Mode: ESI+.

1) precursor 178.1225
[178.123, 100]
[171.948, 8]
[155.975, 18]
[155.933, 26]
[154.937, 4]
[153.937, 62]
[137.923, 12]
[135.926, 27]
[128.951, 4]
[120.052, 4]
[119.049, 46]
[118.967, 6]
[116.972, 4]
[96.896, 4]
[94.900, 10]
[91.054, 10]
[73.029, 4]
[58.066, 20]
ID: C11H16NO+; most likely C11H16NO as [M]+. No structure assigned. Eluted at 7.7 min.

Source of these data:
Sample origin: Homo sapiens
MS platform: Q Exactive
Extract: ethanol-water (9:1)
Method: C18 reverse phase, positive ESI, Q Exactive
Material: feces
